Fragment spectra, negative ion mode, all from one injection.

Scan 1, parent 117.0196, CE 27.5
(117.020, 11.4) <precursor>,
(99.009, 8.6) <C4H3O3- (loss of H2O)>,
(73.030, 100.0) <C3H5O2- (loss of CO2)>
-> Likely Succinic acid, O=C(O)CCC(=O)O (C4H6O4, [M-H]-).
Ranked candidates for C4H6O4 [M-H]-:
  Succinic acid, O=C(O)CCC(=O)O: 0.73
  something else: 0.27

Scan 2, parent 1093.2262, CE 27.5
(537.104, 42.8),
(493.114, 30.2) <C26H21O10->,
(357.062, 12.8) <C18H13O8->,
(313.072, 11.1) <C17H13O6->,
(295.061, 100.0) <C17H11O5->,
(269.082, 6.9) <C16H13O4->,
(197.045, 6.0) <C9H9O5->,
(185.025, 5.3),
(179.035, 42.8) <C9H7O4->,
(173.025, 15.2),
(161.025, 20.0) <C9H5O3->,
(159.045, 6.4) <C10H7O2->,
(147.045, 5.5) <C9H7O2->,
(135.045, 54.0) <C8H7O2->,
(133.030, 11.9) <C8H5O2->,
(123.045, 6.8) <C7H7O2->,
(121.030, 17.6) <C7H5O2->,
(109.030, 15.4) <C6H5O2->
-> Tentatively O=C(C=CC1=CC2C(c3ccc(O)c(O)c3)C(C(=O)O)C1C(=O)C21OC2(O)C3C=C(C=CC(=O)OC(Cc4ccc(O)c(O)c4)C(=O)O)C(C(C(=O)O)C3c3ccc(O)c(O)c3)C2(O)O1)OC(Cc1ccc(O)c(O)c1)C(=O)O or a related isomer (C54H46O25, [M-H]-).
Ranked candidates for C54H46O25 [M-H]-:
  O=C(C=CC1=CC2C(c3ccc(O)c(O)c3)C(C(=O)O)C1C(=O)C21OC2(O)C3C=C(C=CC(=O)OC(Cc4ccc(O)c(O)c4)C(=O)O)C(C(C(=O)O)C3c3ccc(O)c(O)c3)C2(O)O1)OC(Cc1ccc(O)c(O)c1)C(=O)O: 0.26
  something else: 0.74

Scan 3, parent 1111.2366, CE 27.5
(537.105, 11.4),
(493.115, 31.9) <C26H21O10->,
(359.078, 6.2) <C18H15O8->,
(357.062, 9.9) <C18H13O8->,
(313.072, 13.3) <C17H13O6->,
(295.061, 100.0) <C17H11O5->,
(203.035, 6.2) <C11H7O4->,
(197.046, 6.1) <C9H9O5->,
(186.032, 6.1),
(185.025, 39.1),
(179.035, 30.3) <C9H7O4->,
(173.025, 6.5),
(161.025, 15.4) <C9H5O3->,
(159.045, 13.6) <C10H7O2->,
(135.045, 53.6) <C8H7O2->,
(133.030, 7.3) <C8H5O2->,
(123.045, 6.3) <C7H7O2->,
(109.030, 53.4) <C6H5O2->
-> Best ion formula, uncertain: C54H47O26-.

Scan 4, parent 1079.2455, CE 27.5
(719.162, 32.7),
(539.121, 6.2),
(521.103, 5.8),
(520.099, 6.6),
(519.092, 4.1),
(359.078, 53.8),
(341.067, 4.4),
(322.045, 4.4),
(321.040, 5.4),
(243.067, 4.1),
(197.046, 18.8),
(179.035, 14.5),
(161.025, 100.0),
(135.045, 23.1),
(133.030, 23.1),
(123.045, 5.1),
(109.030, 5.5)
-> Fragments with one fitting formula: 123.045 C7H7O2-, 109.030 C6H5O2-. No confident formula. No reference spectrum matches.

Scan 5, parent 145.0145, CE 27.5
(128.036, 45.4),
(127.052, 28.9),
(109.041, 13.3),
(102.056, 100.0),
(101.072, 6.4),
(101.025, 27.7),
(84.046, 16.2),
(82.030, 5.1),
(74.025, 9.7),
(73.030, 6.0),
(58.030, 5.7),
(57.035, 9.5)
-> Ion formula C5H5O5-; adduct and structure open. Much of the strong signal is not assigned to this ion.

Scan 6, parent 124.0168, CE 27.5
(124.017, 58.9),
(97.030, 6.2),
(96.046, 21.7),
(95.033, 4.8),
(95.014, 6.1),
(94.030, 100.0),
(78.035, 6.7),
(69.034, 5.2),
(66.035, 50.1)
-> Fragments with one fitting formula: 95.014 C5H3O2-. No confident formula. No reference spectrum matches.

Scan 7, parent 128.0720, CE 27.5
(128.072, 100.0) <precursor>,
(85.041, 1.1),
(85.030, 0.5) <C4H5O2- (loss of C2H5N)>,
(83.014, 0.8) <C4H3O2- (loss of C2H7N)>,
(80.050, 0.5) <C5H6N- (loss of CH4O2)>,
(73.030, 0.5) <C3H5O2- (loss of C3H5N)>,
(71.014, 0.8) <C3H3O2- (loss of C3H7N)>,
(68.998, 2.0) <C3HO2- (loss of C3H9N)>,
(67.019, 9.1) <C4H3O- (loss of C2H7NO)>,
(57.035, 4.0) <C3H5O- (loss of C3H5NO)>,
(55.019, 1.4) <C3H3O- (loss of C3H7NO)>
-> Likely formula C6H11NO2 ([M-H]-, ion C6H10NO2-).

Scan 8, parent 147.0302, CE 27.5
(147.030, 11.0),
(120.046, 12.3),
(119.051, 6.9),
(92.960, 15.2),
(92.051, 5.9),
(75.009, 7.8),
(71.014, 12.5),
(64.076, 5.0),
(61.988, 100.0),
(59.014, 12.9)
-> Fragments with one fitting formula: 92.051 C6H6N-, 75.009 C2H3O3-, 71.014 C3H3O2-, 59.014 C2H3O2-. No confident formula. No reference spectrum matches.

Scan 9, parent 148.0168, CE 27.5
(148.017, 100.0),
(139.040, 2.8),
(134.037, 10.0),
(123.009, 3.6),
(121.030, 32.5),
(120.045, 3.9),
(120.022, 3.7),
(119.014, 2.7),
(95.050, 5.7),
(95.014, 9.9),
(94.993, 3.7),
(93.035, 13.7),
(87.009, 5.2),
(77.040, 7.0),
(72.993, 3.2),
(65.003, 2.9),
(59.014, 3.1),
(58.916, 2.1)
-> Neutral losses: CO to 120.022. Fragments with one fitting formula: 95.014 C5H3O2-, 59.014 C2H3O2-. No confident formula. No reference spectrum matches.

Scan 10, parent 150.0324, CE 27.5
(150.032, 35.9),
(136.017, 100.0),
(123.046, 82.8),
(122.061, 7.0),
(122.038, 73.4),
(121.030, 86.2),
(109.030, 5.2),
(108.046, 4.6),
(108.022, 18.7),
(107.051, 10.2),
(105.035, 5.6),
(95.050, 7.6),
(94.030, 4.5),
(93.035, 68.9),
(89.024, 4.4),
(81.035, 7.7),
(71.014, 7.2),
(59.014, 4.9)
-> Neutral losses: CO to 122.038, C2H2O to 108.022. Fragments with one fitting formula: 109.030 C6H5O2-, 93.035 C6H5O-, 81.035 C5H5O-, 71.014 C3H3O2-. Possible markers: 93.035 (phenolate). No confident formula. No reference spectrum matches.

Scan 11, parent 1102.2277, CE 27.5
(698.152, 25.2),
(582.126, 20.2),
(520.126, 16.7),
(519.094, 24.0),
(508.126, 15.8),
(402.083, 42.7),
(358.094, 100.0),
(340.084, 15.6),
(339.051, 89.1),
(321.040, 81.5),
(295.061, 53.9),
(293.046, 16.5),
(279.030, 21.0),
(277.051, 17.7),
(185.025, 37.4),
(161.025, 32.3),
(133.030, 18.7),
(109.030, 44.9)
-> Fragments with one fitting formula: 109.030 C6H5O2-. No confident formula. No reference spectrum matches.

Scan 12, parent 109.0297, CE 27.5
(109.030, 100.0) <precursor>,
(81.035, 62.0) <C5H5O- (loss of CO)>,
(67.019, 3.8) <C4H3O- (loss of C2H2O)>,
(66.035, 8.7),
(65.040, 23.9) <C5H5- (loss of CO2)>,
(64.007, 2.7)
-> [M-H]- of C6H6O2; best candidate, uncertain: Catechol, Oc1ccccc1O. Likely class: Phenols.
Ranked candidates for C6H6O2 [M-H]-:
  Catechol, Oc1ccccc1O: 0.55
  Hydroquinone, Oc1ccc(O)cc1: 0.22
  2-hydroxy-3-methylcyclopenta-2,4-dien-1-one, CC1=C(O)C(=O)C=C1: 0.07
  something else: 0.16

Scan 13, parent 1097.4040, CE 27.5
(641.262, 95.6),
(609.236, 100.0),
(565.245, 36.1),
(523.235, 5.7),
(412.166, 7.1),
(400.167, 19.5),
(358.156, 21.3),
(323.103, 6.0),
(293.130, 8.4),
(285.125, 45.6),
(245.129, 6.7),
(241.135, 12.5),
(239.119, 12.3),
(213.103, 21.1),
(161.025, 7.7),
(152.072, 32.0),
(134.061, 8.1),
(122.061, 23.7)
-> Fragments with one fitting formula: 152.072 C8H10NO2-, 122.061 C7H8NO-. No confident formula. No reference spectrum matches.

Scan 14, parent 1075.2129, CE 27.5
(679.111, 14.3) <C36H23O14->,
(555.115, 11.3),
(519.094, 86.3) <C27H19O11->,
(481.057, 23.0),
(357.062, 9.4) <C18H13O8->,
(339.051, 35.4) <C18H11O7->,
(321.041, 100.0),
(313.072, 21.8) <C17H13O6->,
(295.061, 33.6) <C17H11O5->,
(293.046, 16.5) <C17H9O5->,
(279.030, 23.1),
(277.051, 17.2) <C17H9O4->,
(267.066, 6.7) <C16H11O4->,
(265.051, 11.4) <C16H9O4->,
(249.056, 11.9) <C16H9O3->,
(185.024, 25.6),
(135.045, 9.7) <C8H7O2->,
(109.030, 35.3) <C6H5O2->
-> Likely formula C54H44O24 ([M-H]-, ion C54H43O24-). Likely class: 2-arylbenzofuran flavonoids.
Ranked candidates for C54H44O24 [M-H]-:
  O=C(C=Cc1cc(O)c2c(c1)C(C(=O)OC(Cc1ccc(O)c3c1C(C(=O)OC(Cc1ccc(O)c(O)c1)C(=O)O)C(c1ccc(O)c(O)c1)O3)C(=O)O)C(c1ccc(O)c(O)c1)O2)OC(Cc1ccc(O)c(O)c1)C(=O)O: 0.10
  O=C(C=Cc1ccc(O)c2c1C(C(=O)OC(Cc1ccc(O)c(O)c1)C(=O)O)C(c1ccc(O)c(O)c1)O2)OC(Cc1ccc(O)c2c1C(C(=O)OC(Cc1ccc(O)c(O)c1)C(=O)O)C(c1ccc(O)c(O)c1)O2)C(=O)O: 0.04
  O=C(C=Cc1ccc(O)c(O)c1)OC(Cc1ccc(O)c2c1C(C(=O)OC(Cc1ccc(O)c3c1C(C(=O)OC(Cc1ccc(O)c(O)c1)C(=O)O)C(c1ccc(O)c(O)c1)O3)C(=O)O)C(c1ccc(O)c(O)c1)O2)C(=O)O: 0.03
  something else: 0.83

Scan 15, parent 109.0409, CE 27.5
(109.041, 100.0) <precursor>,
(107.025, 22.3),
(97.041, 20.5),
(95.025, 11.8) <C4H3N2O- (loss of CH2)>,
(82.050, 3.0),
(81.046, 70.5) <C4H5N2- (loss of CO)>,
(80.038, 29.1) <C4H4N2-•>,
(79.030, 4.1) <C4H3N2- (loss of CH2O)>,
(68.014, 14.8) <C3H2NO- (loss of C2H3N)>,
(67.030, 7.5) <C3H3N2- (loss of C2H2O)>,
(66.035, 10.4) <C4H4N- (loss of HNCO)>,
(64.007, 3.9)
-> [M-H]- of C5H6N2O; best candidate, uncertain: Imidazole-4-acetaldehyde, O=CCc1c[nH]cn1. Likely class: Azoles.
Ranked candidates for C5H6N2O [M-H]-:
  Imidazole-4-acetaldehyde, O=CCc1c[nH]cn1: 0.53
  2-methyl-1H-imidazole-5-carbaldehyde, Cc1ncc(C=O)[nH]1: 0.07
  2-(1H-imidazol-2-yl)ethenol, OC=Cc1ncc[nH]1: 0.03
  something else: 0.37

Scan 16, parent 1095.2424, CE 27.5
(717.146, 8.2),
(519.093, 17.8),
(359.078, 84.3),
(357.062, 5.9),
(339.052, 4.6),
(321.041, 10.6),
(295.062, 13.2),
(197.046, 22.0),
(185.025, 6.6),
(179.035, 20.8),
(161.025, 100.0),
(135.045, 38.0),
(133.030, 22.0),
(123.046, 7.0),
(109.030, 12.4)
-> Fragments with one fitting formula: 123.046 C7H7O2-, 109.030 C6H5O2-. No confident formula. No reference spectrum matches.

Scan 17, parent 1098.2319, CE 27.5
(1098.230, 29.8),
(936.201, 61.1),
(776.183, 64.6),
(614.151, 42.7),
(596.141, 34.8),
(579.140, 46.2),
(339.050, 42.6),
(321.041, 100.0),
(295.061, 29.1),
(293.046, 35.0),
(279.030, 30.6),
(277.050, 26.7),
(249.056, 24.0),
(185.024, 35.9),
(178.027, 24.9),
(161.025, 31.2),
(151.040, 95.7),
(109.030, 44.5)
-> Fragments with one fitting formula: 109.030 C6H5O2-. No confident formula. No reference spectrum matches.

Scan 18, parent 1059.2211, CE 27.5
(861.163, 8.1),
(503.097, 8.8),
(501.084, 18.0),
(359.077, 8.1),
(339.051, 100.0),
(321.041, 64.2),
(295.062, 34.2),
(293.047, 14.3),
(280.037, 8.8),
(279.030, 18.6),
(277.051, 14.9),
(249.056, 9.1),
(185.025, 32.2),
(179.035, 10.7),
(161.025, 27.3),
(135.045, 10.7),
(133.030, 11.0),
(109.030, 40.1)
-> Fragments with one fitting formula: 109.030 C6H5O2-. No confident formula. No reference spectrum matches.

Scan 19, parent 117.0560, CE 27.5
(117.056, 11.5) <precursor>,
(99.926, 38.3),
(73.030, 23.8) <C3H5O2- (loss of C2H4O)>,
(59.014, 100.0) <C2H3O2- (loss of C3H6O)>
-> [M-H]- of C5H10O3; best candidate, uncertain: 3-hydroxyisovaleric acid, CC(C)(O)CC(=O)O.
Ranked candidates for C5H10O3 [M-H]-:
  3-hydroxyisovaleric acid, CC(C)(O)CC(=O)O: 0.68
  3-hydroxypentanoic acid, CCC(O)CC(=O)O: 0.05
  something else: 0.27

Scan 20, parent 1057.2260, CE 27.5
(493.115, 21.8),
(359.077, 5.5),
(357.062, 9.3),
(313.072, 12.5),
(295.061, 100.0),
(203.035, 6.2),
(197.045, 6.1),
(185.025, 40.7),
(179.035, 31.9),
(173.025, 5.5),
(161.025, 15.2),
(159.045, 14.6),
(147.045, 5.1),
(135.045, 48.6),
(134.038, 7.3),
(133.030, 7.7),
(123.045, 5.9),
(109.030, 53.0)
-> Fragments with one fitting formula: 123.045 C7H7O2-, 109.030 C6H5O2-. No confident formula. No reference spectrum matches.

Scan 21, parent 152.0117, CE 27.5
(152.012, 67.5) <precursor>,
(139.040, 5.0),
(137.020, 5.5),
(135.045, 5.2),
(125.025, 4.1),
(124.049, 5.6),
(124.017, 100.0) <C2H7NO3P- (loss of CO)>,
(123.046, 12.4),
(123.009, 67.8),
(122.038, 5.6),
(121.030, 6.0),
(110.001, 7.3) <CH5NO3P- (loss of C2H2O)>,
(109.030, 22.4),
(108.046, 4.2),
(108.022, 8.6),
(95.014, 8.0),
(66.035, 4.6)
-> Best ion formula, uncertain: C3H7NO4P-.

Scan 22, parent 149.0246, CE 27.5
(149.024, 40.3) <precursor>,
(140.044, 6.3),
(139.040, 100.0),
(122.033, 4.9),
(121.030, 77.9) <C7H5O2- (loss of CO)>,
(104.978, 4.6),
(95.050, 5.3),
(95.014, 6.4) <C5H3O2- (loss of C3H2O)>,
(94.993, 10.7),
(94.038, 4.5),
(93.035, 94.1) <C6H5O- (loss of C2O2)>,
(77.040, 6.3) <C6H5- (loss of C2O3)>,
(67.019, 6.1) <C4H3O- (loss of C4H2O2)>
-> Ion formula C8H5O3-; adduct and structure open.

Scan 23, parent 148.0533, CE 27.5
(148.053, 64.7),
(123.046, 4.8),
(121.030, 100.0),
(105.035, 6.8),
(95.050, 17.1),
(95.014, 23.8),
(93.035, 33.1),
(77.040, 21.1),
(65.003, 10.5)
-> Fragments with one fitting formula: 95.050 C6H7O-, 95.014 C5H3O2-, 93.035 C6H5O-, 77.040 C6H5-. Possible markers: 93.035 (phenolate). No confident formula. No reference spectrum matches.

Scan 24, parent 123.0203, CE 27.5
(123.020, 7.9) <precursor>,
(96.046, 4.6),
(95.014, 5.6),
(94.030, 19.2),
(67.030, 100.0) <C3H3N2- (loss of C2O2)>,
(66.035, 8.6)
-> Best ion formula, uncertain: C5H3N2O2-.
Ranked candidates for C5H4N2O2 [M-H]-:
  2-imidazol-1-yl-2-oxoacetaldehyde, O=CC(=O)n1ccnc1: 0.10
  something else: 0.90

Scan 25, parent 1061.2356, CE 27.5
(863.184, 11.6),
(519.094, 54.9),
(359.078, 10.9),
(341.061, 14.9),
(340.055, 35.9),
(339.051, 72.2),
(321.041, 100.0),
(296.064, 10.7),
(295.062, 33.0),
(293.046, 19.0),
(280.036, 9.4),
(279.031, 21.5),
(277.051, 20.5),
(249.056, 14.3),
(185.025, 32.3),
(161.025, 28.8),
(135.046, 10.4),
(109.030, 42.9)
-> Fragments with one fitting formula: 109.030 C6H5O2-. No confident formula. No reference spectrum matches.
